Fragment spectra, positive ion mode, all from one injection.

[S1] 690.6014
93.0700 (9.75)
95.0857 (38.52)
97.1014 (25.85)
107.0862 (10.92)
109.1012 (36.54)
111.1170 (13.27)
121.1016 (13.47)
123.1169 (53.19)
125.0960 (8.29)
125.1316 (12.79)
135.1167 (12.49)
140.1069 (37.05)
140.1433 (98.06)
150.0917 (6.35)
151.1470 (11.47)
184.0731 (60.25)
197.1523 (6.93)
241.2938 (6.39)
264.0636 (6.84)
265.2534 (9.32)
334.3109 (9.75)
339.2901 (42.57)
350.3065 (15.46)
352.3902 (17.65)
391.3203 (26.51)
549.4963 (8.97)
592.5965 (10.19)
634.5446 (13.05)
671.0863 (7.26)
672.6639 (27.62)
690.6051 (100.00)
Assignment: Low-mass fragments fit 150.0917 C9H12NO+, 140.1433 C9H18N+, 135.1167 C10H15+, 125.1316 C9H17+, 123.1169 C9H15+, 121.1016 C9H13+, 111.1170 C8H15+, 109.1012 C8H13+, 107.0862 C8H11+, 97.1014 C7H13+, 95.0857 C7H11+, 93.0700 C7H9+. Retention time: 63.4 min.

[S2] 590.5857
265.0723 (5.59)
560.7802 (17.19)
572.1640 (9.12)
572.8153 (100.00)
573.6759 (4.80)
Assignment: The ion is C39H76NO2+. A better scan would help confirm this. Some main peaks are unassigned, so the spectrum may be mixed. Retention time: 63.4 min.

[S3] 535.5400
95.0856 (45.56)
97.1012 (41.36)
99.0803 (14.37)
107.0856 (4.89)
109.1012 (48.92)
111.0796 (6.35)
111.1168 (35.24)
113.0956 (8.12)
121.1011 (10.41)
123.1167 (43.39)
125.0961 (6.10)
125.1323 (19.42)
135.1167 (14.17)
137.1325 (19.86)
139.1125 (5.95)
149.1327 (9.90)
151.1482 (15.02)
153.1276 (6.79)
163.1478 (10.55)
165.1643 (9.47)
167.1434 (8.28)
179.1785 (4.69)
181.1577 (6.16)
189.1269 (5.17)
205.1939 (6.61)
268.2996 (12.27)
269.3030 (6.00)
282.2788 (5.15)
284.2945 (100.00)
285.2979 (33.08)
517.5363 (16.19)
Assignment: Low-mass fragments fit 165.1643 C12H21+, 163.1478 C12H19+, 151.1482 C11H19+, 149.1327 C11H17+, 139.1125 C9H15O+, 137.1325 C10H17+, 135.1167 C10H15+, 125.1323 C9H17+, 123.1167 C9H15+, 121.1011 C9H13+, 111.1168 C8H15+, 109.1012 C8H13+, 97.1012 C7H13+, 95.0856 C7H11+. Retention time: 63.5 min.

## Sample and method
Organism or sample type: Homo sapiens
MS platform: LTQ Orbitrap Velos
Study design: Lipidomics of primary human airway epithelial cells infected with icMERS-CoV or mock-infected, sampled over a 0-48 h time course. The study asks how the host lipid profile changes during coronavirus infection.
Treatment: mock infection
Time: 12 h
Method: lipidomics LC-MS/MS positive mode, HSS T3 column, LTQ Orbitrap Velos
Material: primary human airway epithelial cells
Data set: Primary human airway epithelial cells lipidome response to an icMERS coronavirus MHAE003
